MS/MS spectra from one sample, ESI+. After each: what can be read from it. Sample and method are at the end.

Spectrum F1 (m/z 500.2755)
206.1153 100
130.0860 64 C6H12NO2+
173.1310 30
277.1923 27 C16H25N2O2+
207.1192 24
231.1682 22
225.1589 21 C12H21N2O2+
272.1599 21 C12H22N3O4+
243.1704 20 C12H23N2O3+
205.1307 16
223.1426 16 C12H19N2O2+
254.1515 15 C14H22O4+•
136.0731 15
253.1567 13
110.0711 12 C5H8N3+
201.1196 11
155.1225 11
141.0664 10 C6H9N2O2+
159.0770 10 C6H11N2O3+
125.0938 10
500.2765 10 C27H38N3O6+ (precursor)
225.0890 10
Annotation: Likely formula C27H37N3O6 ([M+H]+, ion C27H38N3O6+). Confidence 0.76. Observed at 3.5 min.
Structure candidates, most likely first: O=C(CO)NCCCCN(CCCNC(=O)CCc1ccc(O)cc1)C(=O)CCc1ccc(O)cc1 as [M+H]+ (in silico) 12%; CN(C(=O)OCC1c2ccccc2-c2ccccc21)C(CCCCNC(=O)OC(C)(C)C)C(=O)O as [M+NH4]+ 4%; none of these 84%

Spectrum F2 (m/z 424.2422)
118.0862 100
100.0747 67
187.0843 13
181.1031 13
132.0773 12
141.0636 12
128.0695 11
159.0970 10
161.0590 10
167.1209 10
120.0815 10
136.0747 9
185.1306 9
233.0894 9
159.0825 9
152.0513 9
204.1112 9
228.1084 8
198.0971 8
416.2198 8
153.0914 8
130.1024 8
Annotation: Small ions: 120.0815 C8H10N+, 118.0862 C5H12NO2+. No confident formula. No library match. Observed at 3.6 min.

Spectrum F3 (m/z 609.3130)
265.1522 100
116.0704 57 C5H10NO2+
283.1663 56 C14H23N2O4+
293.1488 50 C15H21N2O4+
263.1383 47 C14H19N2O3+
311.1596 29 C15H23N2O5+
284.1690 28
249.1242 26 C13H17N2O3+
266.1577 21
120.0810 21 C8H10N+
239.1385 16 C12H19N2O3+
440.2174 16
136.0766 15
329.1695 14 C15H25N2O6+
281.1497 13 C14H21N2O4+
221.1318 12 C17H17+
170.0832 12 C11H10N2+•
121.0809 12
187.1426 11
93.0686 11
201.1213 10
215.1375 10 C10H19N2O3+
Annotation: Tentative composition C29H45N4O10+. Confidence 0.52. Observed at 3.6 min.

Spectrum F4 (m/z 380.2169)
187.1417 100
142.1224 62 C8H16NO+
86.0958 58 C5H12N+
101.0708 34 C4H9N2O+
120.0782 29
124.1104 21
149.0658 16
143.1189 13
160.0755 10 C10H10NO+
86.0603 9 C4H8NO+
132.0790 9
126.1303 9
110.0698 9
130.0835 9
169.0726 8
188.1469 8
121.0807 8
229.1236 7
93.0435 7
292.1856 7 C12H26N3O5+ (C7H4 lost)
157.1309 7
190.0923 7
Annotation: Tentative composition C19H30N3O5+. Confidence 0.69. Observed at 3.6 min.
Structure candidates for C19H29N3O5 [M+H]+, most likely first: Thr-Ile-Phe, CCC(C)C(NC(=O)C(N)C(C)O)C(=O)NC(Cc1ccccc1)C(=O)O 16%; Thr-Leu-Phe, CC(C)CC(NC(=O)C(N)C(C)O)C(=O)NC(Cc1ccccc1)C(=O)O 8%; Leu-Thr-Phe, CC(C)CC(N)C(=O)NC(C(=O)NC(Cc1ccccc1)C(=O)O)C(C)O 5%; Ile-Thr-Phe, CCC(C)C(N)C(=O)NC(C(=O)NC(Cc1ccccc1)C(=O)O)C(C)O 5%; none of these 66%

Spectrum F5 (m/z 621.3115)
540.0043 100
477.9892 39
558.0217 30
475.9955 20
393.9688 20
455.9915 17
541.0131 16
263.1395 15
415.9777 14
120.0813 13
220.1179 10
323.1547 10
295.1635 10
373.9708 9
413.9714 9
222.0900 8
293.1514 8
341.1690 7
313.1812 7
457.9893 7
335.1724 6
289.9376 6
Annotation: Tentative composition C30H45N4O10+. Another ion of the same compound would help confirm this. Much of the strong signal is not assigned to this ion. Observed at 3.7 min.

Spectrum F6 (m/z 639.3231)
236.1118 100 C9H18NO6+
349.1949 47
263.1375 36 C14H19N2O3+
377.1908 22 C16H29N2O8+
331.1831 12 C10H27N4O8+
116.0702 12 C5H10NO2+
218.0991 12
350.1928 10 C14H28N3O7+
313.1748 9 C15H25N2O5+
237.1174 9
227.1383 9 C11H19N2O3+
120.0810 8 C8H10N+
187.1437 7 C9H19N2O2+
279.1332 7 C14H19N2O4+
215.1370 6
269.1477 6 C13H21N2O4+
524.2624 6
359.1803 6 C16H27N2O7+
295.1657 6 C15H23N2O4+
323.1591 5 C16H23N2O5+
265.1528 5 C14H21N2O3+
199.1434 5 C10H19N2O2+
Annotation: Likely formula C30H46N4O11 ([M+H]+, ion C30H47N4O11+). Class: Carboxylic acids and derivatives. Confidence 0.89. Observed at 3.6 min.
Structure candidates for C30H46N4O11 [M+H]+, most likely first: CC(C)CC(NC(=O)C(NCC(=O)C(O)C(O)C(O)CO)C(C)O)C(=O)NC(Cc1ccccc1)C(=O)N1CCCC1C(=O)O (in silico) 9%; CCC(C)C(NC(=O)C(NCC(=O)C(O)C(O)C(O)CO)C(C)O)C(=O)NC(Cc1ccccc1)C(=O)N1CCCC1C(=O)O (in silico) 9%; none of these 82%

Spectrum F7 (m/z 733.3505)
469.2025 100
398.1656 75
212.1024 73 C9H14N3O3+
381.1400 73
355.1648 50
324.1140 49
452.1741 49
341.1456 46
568.2700 44 C24H38N7O9+
441.2083 34
195.0770 32 C9H11N2O3+
733.3467 32 C33H49N8O11+ (precursor)
284.1244 24
393.1379 23
453.1837 23
327.1650 23
382.1378 22
470.2101 22
569.2658 22 C23H37N8O9+
323.1431 21
184.1078 20 C8H14N3O2+
540.2763 20
Annotation: Tentative composition C33H49N8O11+. Confidence 0.70. Observed at 3.6 min.
Structure candidates for C33H48N8O11 [M+H]+, most likely first: CC(NC(=O)CNC(=O)C(CCC(=O)O)NC(=O)C1CCCN1C(=O)C(N)CC(N)=O)C(=O)NC(C(=O)NC(Cc1ccccc1)C(=O)O)C(C)C (in silico) 10%; none of these 90%

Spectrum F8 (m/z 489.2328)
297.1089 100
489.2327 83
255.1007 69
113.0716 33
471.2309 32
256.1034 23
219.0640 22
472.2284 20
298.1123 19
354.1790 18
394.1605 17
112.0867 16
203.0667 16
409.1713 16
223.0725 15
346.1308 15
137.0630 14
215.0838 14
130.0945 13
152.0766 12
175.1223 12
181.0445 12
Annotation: Small ions: 113.0716 C5H9N2O+. No confident formula. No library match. Observed at 3.6 min.

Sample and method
Sample origin: Mus musculus
Mass spectrometer: maXis
Preparation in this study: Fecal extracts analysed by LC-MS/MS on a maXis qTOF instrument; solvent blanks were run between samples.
This injection: material: feces; time: before antibiotics; treatment: antibiotics (ampicillin, vancomycin, neomycin, metronidazole) and bile acid gavage; method: maXis qTOF, LC-MS/MS
Study: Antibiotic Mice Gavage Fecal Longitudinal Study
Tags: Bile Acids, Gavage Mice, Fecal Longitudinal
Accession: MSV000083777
